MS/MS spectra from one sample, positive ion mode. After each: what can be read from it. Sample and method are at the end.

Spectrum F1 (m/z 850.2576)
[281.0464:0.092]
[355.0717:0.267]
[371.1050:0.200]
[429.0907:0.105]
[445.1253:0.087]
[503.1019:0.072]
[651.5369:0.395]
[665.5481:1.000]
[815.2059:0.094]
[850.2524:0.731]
Reads as siloxane background ion. A better scan would help confirm this. Elutes at 6.2 min.

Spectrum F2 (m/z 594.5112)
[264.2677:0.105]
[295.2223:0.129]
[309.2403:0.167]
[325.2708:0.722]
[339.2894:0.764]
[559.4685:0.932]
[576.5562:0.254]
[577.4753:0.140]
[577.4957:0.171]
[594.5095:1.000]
Tentative composition C36H68NO5+. A better scan would help confirm this. Elutes at 7.1 min.

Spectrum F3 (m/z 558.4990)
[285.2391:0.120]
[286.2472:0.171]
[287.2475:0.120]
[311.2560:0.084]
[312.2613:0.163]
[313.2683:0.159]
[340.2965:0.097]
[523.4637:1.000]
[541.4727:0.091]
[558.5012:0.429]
Tentative composition C33H66NO5+. What was isolated is the M+2 isotope of that ion. Elutes at 6.9 min.

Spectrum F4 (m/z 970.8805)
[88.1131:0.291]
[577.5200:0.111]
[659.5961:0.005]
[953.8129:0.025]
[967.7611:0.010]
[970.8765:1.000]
Tentative composition C62H116NO6+. Elutes at 10.5 min.
Peak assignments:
970.8765: C62H116NO6+ precursor
577.5200: C37H69O4+
88.1131: C5H14N+

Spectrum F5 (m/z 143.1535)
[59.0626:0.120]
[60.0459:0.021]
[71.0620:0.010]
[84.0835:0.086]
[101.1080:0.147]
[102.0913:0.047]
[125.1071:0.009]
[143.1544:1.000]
Small ions: 101.1080 C5H13N2+. Elutes at 9.2 min.

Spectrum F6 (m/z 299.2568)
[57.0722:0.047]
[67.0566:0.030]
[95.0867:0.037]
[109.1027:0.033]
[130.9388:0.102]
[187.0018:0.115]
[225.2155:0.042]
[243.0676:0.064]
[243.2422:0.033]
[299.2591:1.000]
No confident match or formula. Elutes at 7.6 min.

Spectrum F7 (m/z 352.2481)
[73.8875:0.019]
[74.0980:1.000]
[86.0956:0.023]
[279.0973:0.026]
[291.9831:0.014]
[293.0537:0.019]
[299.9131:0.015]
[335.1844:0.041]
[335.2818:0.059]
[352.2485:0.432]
The ion is C20H34NO4+. A better scan would help confirm this. Elutes at 12.1 min.

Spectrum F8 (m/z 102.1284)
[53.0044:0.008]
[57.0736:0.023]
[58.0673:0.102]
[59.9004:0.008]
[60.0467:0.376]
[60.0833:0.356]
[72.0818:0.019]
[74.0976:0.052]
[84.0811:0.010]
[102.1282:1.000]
Tentative composition C6H16N+. Elutes at 12.1 min.

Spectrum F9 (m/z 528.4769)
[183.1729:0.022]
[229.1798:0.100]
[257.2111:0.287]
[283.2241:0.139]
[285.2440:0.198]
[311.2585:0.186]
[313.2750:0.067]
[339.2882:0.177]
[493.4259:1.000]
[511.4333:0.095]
Ranked ion formulas (unconfirmed): C35H62NO2+ 0.40. Elutes at 6.3 min.

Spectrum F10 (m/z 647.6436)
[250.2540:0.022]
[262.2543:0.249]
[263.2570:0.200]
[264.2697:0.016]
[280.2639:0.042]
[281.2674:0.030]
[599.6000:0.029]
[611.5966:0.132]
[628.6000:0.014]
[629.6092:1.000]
Ranked ion formulas (unconfirmed): C42H83N2O2+ 0.28. Elutes at 8.1 min.

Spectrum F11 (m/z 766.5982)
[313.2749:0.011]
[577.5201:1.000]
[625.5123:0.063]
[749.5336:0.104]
Tentative composition C48H80NO6+. Elutes at 6.0 min.
Peak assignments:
577.5201: C37H69O4+

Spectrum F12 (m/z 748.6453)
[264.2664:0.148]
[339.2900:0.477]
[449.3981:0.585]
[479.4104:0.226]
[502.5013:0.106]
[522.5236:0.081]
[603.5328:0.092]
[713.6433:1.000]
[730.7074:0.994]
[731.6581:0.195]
Tentative composition C46H86NO6+. Elutes at 9.3 min.

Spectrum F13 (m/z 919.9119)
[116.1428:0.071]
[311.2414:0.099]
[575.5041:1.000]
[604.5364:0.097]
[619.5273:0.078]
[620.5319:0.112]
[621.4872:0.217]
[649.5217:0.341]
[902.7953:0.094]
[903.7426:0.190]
Small ions: 116.1428 C7H18N+. Elutes at 10.1 min.

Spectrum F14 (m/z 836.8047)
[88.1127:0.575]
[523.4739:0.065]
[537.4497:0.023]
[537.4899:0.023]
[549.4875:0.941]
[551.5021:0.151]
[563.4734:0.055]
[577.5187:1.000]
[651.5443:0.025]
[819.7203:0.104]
Tentative composition C53H106NO5+. Elutes at 9.8 min.

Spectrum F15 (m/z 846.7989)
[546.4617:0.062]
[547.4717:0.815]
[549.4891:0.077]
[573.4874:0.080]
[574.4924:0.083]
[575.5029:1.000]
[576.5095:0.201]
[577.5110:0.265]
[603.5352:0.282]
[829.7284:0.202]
Tentative composition C54H104NO5+. Elutes at 10.1 min.
Peak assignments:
603.5352: C39H71O4+
576.5095: C37H68O4+•
575.5029: C37H67O4+
549.4891: C35H65O4+
547.4717: C35H63O4+

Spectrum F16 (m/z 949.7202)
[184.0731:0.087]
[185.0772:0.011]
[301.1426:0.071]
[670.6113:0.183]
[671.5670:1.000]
Tentative composition C56H98N2NaO8+. Another ion of the same compound would help confirm this. Elutes at 8.6 min.
Peak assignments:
671.5670: C40H76N2NaO4+
184.0731: C10H11NNaO+

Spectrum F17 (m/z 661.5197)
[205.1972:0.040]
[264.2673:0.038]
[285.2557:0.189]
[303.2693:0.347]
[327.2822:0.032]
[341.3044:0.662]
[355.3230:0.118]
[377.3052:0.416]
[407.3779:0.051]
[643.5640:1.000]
Tentative composition C39H74KO5+. Another ion of the same compound would help confirm this. Elutes at 8.5 min.
Peak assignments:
377.3052: C24H41O3+
341.3044: C21H41O3+
303.2693: C21H35O+

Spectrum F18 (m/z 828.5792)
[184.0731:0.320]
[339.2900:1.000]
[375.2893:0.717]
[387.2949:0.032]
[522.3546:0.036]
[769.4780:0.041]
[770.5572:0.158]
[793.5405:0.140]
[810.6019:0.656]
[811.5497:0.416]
A weak lead: PS 39:3, C45H82NO10P, [M+H]+. Elutes at 5.7 min.
Peak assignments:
811.5497: C45H80O10P+
793.5405: C45H78O9P+
375.2893: C24H39O3+
339.2900: C21H39O3+
184.0731: C5H15NO4P+

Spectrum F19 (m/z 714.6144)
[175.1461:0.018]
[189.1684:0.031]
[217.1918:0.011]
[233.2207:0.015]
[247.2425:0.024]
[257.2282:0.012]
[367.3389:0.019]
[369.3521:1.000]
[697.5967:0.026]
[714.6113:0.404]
Likely the lipid CE 22:6 (C49H76O2, [M+NH4]+). Elutes at 10.5 min.
Peak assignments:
714.6113: C49H80NO2+ precursor
369.3521: C27H45+

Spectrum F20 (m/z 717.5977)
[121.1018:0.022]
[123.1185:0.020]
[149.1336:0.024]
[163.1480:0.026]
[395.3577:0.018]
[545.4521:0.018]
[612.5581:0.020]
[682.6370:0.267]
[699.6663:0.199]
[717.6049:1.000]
The ion is C43H82NaO6+. Another ion of the same compound would help confirm this. Elutes at 9.5 min.

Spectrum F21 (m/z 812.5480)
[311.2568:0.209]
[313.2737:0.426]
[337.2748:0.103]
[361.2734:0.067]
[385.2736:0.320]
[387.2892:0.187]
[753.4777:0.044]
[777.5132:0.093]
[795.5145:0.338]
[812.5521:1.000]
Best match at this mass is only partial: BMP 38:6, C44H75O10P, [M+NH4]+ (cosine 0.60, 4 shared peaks). Elutes at 5.0 min.

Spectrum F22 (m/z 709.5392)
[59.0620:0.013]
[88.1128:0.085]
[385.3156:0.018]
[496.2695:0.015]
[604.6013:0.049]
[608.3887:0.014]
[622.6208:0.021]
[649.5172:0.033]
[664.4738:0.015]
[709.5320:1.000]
Mass differences fit C2H4O2 to 649.5172. Small ions: 88.1128 C5H14N+. Elutes at 8.4 min.

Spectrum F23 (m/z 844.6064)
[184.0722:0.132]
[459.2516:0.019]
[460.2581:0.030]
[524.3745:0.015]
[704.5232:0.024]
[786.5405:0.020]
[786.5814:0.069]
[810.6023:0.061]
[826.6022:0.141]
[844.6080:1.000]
Tentative composition C46H87NO10P+. Elutes at 5.3 min.
Peak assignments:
844.6080: C46H87NO10P+ precursor
786.5814: C44H83O9P+•
786.5405: C43H79O10P+•
704.5232: C38H75NO8P+
460.2581: C23H41O7P+•
184.0722: C9H12O4+•

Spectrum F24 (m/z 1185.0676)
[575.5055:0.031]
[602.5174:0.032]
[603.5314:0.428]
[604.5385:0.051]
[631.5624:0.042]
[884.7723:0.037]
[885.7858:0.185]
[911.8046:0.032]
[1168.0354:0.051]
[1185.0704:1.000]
The ion is C75H140NO8+. What was isolated is the M+2 isotope of that ion. Elutes at 11.4 min.

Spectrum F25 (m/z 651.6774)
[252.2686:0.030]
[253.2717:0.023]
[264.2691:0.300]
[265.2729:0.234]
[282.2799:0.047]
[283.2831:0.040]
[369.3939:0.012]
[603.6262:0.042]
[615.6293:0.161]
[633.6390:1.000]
Tentative composition C42H87N2O2+. Another ion of the same compound would help confirm this. Elutes at 9.0 min.
Peak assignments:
282.2799: C18H36NO+
264.2691: C18H34N+

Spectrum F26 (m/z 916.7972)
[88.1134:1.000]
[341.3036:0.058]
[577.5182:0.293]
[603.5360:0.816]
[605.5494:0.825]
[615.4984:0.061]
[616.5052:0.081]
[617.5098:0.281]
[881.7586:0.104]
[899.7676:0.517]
Tentative composition C57H106NO7+. Another ion of the same compound would help confirm this. Elutes at 10.2 min.
Peak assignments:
899.7676: C57H103O7+
881.7586: C57H101O6+
615.4984: C39H67O5+
605.5494: C39H73O4+
603.5360: C39H71O4+
577.5182: C37H69O4+
341.3036: C21H41O3+

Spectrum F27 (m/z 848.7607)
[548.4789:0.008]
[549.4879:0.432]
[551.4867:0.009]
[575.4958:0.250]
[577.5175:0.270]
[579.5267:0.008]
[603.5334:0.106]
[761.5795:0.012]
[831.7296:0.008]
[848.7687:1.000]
Tentative composition C53H100NO6+. Elutes at 11.5 min.

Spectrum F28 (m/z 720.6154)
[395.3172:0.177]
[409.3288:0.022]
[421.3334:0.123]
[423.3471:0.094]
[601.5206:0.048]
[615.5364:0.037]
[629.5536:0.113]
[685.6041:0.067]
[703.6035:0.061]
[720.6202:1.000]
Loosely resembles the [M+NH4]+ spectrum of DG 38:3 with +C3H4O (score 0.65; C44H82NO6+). Ranked ion formulas (unconfirmed): C44H82NO6+ 0.77. Assuming C44H82NO6+: peaks explained: 615.5364 C40H71O4+, 601.5206 C39H69O4+, 423.3471 C26H47O4+, 421.3334 C26H45O4+, 395.3172 C24H43O4+. Mass differences fit C3H9NO2 to 629.5536. Elutes at 8.8 min.

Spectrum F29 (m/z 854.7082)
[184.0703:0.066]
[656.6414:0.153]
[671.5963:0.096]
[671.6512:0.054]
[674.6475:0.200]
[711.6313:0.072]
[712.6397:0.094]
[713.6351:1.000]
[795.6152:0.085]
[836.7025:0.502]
Tentative composition C50H96NO9+. Elutes at 8.3 min.

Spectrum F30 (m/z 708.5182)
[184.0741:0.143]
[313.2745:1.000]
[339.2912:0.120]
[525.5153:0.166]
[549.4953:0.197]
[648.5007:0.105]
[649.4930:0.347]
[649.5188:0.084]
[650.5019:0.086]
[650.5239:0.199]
Tentative composition C37H75NO9P+. Likely class: Glycerophospholipids. Elutes at 5.2 min.
Peak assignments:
649.5188: C36H74O7P+
339.2912: C21H39O3+
313.2745: C19H37O3+
184.0741: C5H15NO4P+

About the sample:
Organism or sample type: Homo sapiens
Sample metadata: medium: delipidated serum DMEM; genotype: non-targeting shRNA control; treatment: BSA-oleate; dose: 200 µM oleate for 24 h; material: HuH-7_Lok liver cell line cells; strain: HuH-7_Lok
Dataset: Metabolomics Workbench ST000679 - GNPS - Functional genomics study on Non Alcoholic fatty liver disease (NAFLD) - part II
